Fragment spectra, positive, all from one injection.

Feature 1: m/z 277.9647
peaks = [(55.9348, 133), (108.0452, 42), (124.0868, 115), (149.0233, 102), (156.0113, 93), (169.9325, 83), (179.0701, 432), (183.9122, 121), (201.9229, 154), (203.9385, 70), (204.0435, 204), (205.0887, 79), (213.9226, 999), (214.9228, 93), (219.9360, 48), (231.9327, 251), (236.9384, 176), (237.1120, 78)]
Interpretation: Likely inorganic or metal-containing ion. Estimated probability 0.80. tR 3.6 min.

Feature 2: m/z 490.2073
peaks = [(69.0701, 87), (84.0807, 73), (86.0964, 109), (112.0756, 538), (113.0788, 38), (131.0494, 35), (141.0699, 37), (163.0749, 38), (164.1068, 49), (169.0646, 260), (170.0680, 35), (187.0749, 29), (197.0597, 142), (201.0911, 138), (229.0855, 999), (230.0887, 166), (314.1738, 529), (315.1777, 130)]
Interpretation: C25H32NO9+; most likely C25H31NO9 as [M+H]+. No structure assigned. Class: Organooxygen compounds. Estimated probability 0.89. tR 3.6 min.
Peak assignments: 314.1738: C19H24NO3+; 229.0855: C14H13O3+; 201.0911: C13H13O2+; 197.0597: C13H9O2+; 169.0646: C12H9O+; 164.1068: C10H14NO+; 112.0756: C6H10NO+; 86.0964: C5H12N+; 84.0807: C5H10N+; 69.0701: C5H9+
Ranked candidates for C25H31NO9 [M+H]+: COc1cc(C=CC=CC=CC(=O)N2CCCCC2)ccc1OC1OC(C(=O)O)C(O)C(O)C1O (in silico) (15%); other (85%)

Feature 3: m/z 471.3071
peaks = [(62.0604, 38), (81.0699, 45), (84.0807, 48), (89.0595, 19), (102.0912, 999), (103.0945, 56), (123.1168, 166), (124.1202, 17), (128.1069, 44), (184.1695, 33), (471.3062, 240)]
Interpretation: Best ion formula, uncertain: C24H43N2O7+. Estimated probability 0.80. tR 3.6 min.
Peak assignments: 471.3062: C24H43N2O7+ precursor; 128.1069: C7H14NO+; 123.1168: C9H15+; 102.0912: C5H12NO+; 84.0807: C5H10N+; 81.0699: C6H9+

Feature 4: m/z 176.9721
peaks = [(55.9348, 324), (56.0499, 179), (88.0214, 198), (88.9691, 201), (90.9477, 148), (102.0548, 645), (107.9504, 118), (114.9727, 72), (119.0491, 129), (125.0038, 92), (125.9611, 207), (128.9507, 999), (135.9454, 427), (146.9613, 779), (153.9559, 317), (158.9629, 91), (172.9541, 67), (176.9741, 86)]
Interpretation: Likely inorganic or metal-containing ion. Estimated probability 0.80. tR 3.4 min.

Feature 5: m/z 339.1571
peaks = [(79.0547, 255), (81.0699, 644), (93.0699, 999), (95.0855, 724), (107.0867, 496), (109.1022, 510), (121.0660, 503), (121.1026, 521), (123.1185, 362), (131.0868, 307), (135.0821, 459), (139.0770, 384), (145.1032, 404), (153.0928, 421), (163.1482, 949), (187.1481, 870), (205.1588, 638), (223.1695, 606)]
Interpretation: Best ion formula, uncertain: C14H28O7P+. This ion alone may not settle the call. tR 3.4 min.

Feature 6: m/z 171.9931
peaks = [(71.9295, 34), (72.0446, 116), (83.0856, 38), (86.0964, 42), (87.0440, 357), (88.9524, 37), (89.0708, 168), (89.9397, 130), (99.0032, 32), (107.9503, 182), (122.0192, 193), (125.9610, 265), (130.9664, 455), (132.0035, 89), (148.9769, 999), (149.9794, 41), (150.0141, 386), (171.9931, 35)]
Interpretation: Likely inorganic or metal-containing ion. This scan alone may not settle the call. Estimated probability 0.78. tR 3.6 min.

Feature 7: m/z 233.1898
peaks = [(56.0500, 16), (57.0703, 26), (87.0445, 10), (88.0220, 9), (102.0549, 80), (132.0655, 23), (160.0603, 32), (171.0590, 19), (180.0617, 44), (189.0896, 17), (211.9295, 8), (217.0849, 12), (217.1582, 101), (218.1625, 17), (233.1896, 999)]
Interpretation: Best ion formula, uncertain: C16H25O+. This spectrum alone may not be enough to confirm it. tR 3.6 min.

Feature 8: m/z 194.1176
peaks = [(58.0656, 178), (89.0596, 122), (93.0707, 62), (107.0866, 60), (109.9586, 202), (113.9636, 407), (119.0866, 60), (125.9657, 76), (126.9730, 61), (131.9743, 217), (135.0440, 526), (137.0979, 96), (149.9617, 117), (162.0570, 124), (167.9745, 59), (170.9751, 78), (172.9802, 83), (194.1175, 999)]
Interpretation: Best ion formula, uncertain: C11H16NO2+. tR 3.6 min.

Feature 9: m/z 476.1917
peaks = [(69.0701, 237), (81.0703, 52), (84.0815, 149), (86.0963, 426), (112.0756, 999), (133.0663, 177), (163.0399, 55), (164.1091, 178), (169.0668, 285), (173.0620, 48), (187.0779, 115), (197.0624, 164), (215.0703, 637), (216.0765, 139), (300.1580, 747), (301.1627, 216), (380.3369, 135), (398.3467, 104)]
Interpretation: C24H30NO9+; most likely C24H29NO9 as [M+H]+. No structure assigned. Estimated probability 0.84. tR 3.5 min.
Peak assignments: 300.1580: C18H22NO3+; 215.0703: C13H11O3+; 163.0399: C9H7O3+; 112.0756: C6H10NO+; 86.0963: C5H12N+; 84.0815: C5H10N+; 81.0703: C6H9+; 69.0701: C5H9+

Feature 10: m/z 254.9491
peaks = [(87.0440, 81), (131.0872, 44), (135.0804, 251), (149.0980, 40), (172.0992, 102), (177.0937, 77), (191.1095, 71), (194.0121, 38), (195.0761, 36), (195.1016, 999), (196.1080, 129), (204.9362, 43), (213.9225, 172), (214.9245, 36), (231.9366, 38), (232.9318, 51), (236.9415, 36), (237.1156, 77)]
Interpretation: Reads as iron adduct ion (FeC4H9NO6S+). This scan alone may not settle the call. Estimated probability 0.77. tR 3.4 min.

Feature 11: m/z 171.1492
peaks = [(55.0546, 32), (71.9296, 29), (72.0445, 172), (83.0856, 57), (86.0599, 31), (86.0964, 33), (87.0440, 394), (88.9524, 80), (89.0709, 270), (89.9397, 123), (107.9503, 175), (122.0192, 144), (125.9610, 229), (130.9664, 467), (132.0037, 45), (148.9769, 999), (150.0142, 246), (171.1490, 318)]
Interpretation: Best ion formula, uncertain: C9H19N2O+. Much of the strong signal is not assigned to this ion. tR 3.5 min.

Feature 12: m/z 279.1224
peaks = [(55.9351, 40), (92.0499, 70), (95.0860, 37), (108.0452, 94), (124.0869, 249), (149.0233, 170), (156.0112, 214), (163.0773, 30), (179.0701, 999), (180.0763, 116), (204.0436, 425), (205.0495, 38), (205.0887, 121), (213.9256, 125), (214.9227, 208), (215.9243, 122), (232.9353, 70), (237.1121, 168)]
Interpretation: C15H19O5+; most likely C15H18O5 as [M+H]+. No structure assigned. tR 3.6 min.

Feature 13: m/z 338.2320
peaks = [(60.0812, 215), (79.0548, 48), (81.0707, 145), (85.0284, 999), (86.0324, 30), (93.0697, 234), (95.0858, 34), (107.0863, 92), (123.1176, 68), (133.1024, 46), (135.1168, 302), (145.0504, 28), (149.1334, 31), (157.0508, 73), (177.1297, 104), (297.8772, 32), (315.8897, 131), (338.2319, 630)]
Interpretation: Tentatively the lipid CAR 12:3 (C19H31NO4, [M+H]+). Estimated probability 0.54. tR 3.6 min.
Peak assignments: 338.2319: C19H32NO4+ precursor; 135.1168: C10H15+; 123.1176: C9H15+; 107.0863: C8H11+; 93.0697: C7H9+; 85.0284: C4H5O2+; 81.0707: C6H9+; 79.0548: C6H7+; 60.0812: C3H10N+

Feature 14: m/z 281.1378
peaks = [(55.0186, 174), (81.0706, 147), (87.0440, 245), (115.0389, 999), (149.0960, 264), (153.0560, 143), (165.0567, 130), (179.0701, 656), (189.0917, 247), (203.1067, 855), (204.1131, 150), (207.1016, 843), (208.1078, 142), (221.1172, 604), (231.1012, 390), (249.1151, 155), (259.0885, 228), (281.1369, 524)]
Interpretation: Best ion formula, uncertain: C15H21O5+. Estimated probability 0.89. tR 3.4 min.
Peak assignments: 281.1369: C15H21O5+ precursor; 231.1012: C14H15O3+ loss of CH6O2; 221.1172: C13H17O3+ loss of C2H4O2; 207.1016: C12H15O3+ loss of C3H6O2; 204.1131: C13H16O2+•; 203.1067: C13H15O2+ loss of C2H6O3; 189.0917: C12H13O2+ loss of C3H8O3; 179.0701: C10H11O3+; 149.0960: C10H13O+; 115.0389: C5H7O3+; 87.0440: C4H7O2+; 81.0706: C6H9+; 55.0186: C3H3O+

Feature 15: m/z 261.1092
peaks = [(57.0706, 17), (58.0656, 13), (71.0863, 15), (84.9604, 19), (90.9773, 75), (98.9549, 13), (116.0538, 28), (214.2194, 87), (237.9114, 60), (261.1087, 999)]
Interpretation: Likely inorganic or metal-containing ion. This scan alone may not settle the call. Estimated probability 0.78. tR 3.6 min.

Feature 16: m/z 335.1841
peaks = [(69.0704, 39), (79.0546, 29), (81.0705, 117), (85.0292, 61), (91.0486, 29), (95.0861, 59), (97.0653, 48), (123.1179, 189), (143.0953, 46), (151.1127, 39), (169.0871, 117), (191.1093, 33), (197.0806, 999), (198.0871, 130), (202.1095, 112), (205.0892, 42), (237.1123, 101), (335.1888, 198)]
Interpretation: Best ion formula, uncertain: C17H28NaO5+. This scan alone may not settle the call. Estimated probability 0.80. tR 3.4 min.
Peak assignments: 237.1123: C13H17O4+ loss of C4H11NaO; 197.0806: C10H13O4+; 123.1179: C9H15+; 97.0653: C6H9O+; 95.0861: C7H11+; 85.0292: C4H5O2+; 81.0705: C6H9+

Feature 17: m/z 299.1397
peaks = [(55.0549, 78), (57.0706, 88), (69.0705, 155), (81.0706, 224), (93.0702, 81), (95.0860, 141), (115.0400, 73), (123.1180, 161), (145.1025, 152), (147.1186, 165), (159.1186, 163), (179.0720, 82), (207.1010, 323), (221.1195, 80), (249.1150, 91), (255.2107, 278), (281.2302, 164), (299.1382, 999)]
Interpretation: Best ion formula, uncertain: C17H19N2O3+. This scan alone may not settle the call. Estimated probability 0.66. tR 3.4 min.
Peak assignments: 299.1382: C17H19N2O3+ precursor; 221.1195: C16H15N+•; 207.1010: C12H15O3+ loss of C5H4N2; 179.0720: C13H9N+•; 95.0860: C7H11+; 93.0702: C7H9+; 81.0706: C6H9+; 69.0705: C5H9+; 57.0706: C4H9+; 55.0549: C4H7+

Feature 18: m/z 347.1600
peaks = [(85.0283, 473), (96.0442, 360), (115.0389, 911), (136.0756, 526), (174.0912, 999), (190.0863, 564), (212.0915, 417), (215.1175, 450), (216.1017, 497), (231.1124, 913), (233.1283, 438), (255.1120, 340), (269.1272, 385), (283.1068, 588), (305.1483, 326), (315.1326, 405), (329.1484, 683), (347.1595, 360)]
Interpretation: C18H23N2O5+; most likely C18H22N2O5 as [M+H]+. No structure assigned. Estimated probability 0.86. tR 3.5 min.
Peak assignments: 347.1595: C18H23N2O5+ precursor; 329.1484: C18H21N2O4+ loss of H2O; 315.1326: C17H19N2O4+ loss of CH4O; 305.1483: C16H21N2O4+ loss of C2H2O; 283.1068: C16H15N2O3+ loss of C2H8O2; 269.1272: C16H17N2O2+ loss of C2H6O3; 255.1120: C15H15N2O2+ loss of C3H8O3; 233.1283: C13H17N2O2+; 231.1124: C13H15N2O2+; 216.1017: C13H14NO2+; 215.1175: C13H15N2O+; 212.0915: C10H14NO4+; 190.0863: C11H12NO2+; 174.0912: C11H12NO+; 136.0756: C8H10NO+; 115.0389: C5H7O3+; 96.0442: C5H6NO+; 85.0283: C4H5O2+

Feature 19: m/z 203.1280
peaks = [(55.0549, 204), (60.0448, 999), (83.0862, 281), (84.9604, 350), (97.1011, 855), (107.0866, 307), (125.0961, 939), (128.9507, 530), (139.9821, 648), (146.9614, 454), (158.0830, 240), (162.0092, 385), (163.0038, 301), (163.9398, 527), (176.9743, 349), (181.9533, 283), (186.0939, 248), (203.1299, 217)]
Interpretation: Best ion formula, uncertain: C10H19O4+. Much of the strong signal is not assigned to this ion. tR 3.4 min.

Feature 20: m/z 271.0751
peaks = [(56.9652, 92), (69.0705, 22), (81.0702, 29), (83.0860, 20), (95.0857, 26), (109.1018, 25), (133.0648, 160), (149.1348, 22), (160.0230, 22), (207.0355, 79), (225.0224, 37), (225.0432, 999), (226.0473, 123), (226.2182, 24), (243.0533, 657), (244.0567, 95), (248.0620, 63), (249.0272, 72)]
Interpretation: Likely siloxane background ion. Estimated probability 0.95. tR 3.5 min.

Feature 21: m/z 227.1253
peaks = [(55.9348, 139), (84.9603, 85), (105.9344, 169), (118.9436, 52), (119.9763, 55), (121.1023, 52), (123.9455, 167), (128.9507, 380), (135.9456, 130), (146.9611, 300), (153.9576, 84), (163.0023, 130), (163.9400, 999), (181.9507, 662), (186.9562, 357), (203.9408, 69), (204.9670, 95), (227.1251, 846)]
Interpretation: Likely inorganic or metal-containing ion. Estimated probability 0.80. tR 3.5 min.

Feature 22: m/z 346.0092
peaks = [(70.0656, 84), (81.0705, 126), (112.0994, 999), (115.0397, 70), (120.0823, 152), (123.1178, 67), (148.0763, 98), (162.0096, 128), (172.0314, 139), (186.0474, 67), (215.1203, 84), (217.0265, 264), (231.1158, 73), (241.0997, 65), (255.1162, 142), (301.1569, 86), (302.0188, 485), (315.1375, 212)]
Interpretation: Mass differences fit CO2 to 302.0188. By mass alone: 123.1178 C9H15+, 115.0397 C5H7O3+, 81.0705 C6H9+, 70.0656 C4H8N+. tR 3.6 min.

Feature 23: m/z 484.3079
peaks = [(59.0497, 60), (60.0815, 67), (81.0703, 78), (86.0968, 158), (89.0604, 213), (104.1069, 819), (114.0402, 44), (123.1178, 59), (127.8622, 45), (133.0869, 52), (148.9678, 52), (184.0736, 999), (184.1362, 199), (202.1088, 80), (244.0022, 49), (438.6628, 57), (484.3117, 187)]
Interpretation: By mass alone: 123.1178 C9H15+, 104.1069 C5H14NO+, 89.0604 C4H9O2+, 86.0968 C5H12N+, 81.0703 C6H9+, 60.0815 C3H10N+, 59.0497 C3H7O+. Commonly read as 104.1069 (choline), 89.0604 (polyethylene glycol unit), though other structures fit. tR 3.6 min.

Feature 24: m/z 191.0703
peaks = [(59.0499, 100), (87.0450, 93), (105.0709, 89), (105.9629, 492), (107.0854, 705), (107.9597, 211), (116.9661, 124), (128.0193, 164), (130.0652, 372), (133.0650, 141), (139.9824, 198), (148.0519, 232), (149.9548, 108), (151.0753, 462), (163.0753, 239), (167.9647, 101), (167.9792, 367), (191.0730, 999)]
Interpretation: Mass differences fit CO to 163.0753, C3H2O3 to 105.0709. By mass alone: 130.0652 C9H8N+, 87.0450 C4H7O2+, 59.0499 C3H7O+. Commonly read as 130.0652 (indole methylene), though other structures fit. tR 3.5 min.

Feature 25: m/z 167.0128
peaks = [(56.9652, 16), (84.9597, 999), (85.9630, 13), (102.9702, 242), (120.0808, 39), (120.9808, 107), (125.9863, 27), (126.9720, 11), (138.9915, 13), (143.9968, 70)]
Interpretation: Likely inorganic or metal-containing ion. Estimated probability 0.80. tR 3.5 min.

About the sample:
Organism: Homo sapiens
Instrument: Q Exactive
Preparation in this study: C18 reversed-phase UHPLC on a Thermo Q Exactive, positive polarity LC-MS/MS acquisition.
Method: C18 RP-UHPLC, positive mode, Q Exactive
Material: blood plasma
Study: ONR HumanStudy
Repository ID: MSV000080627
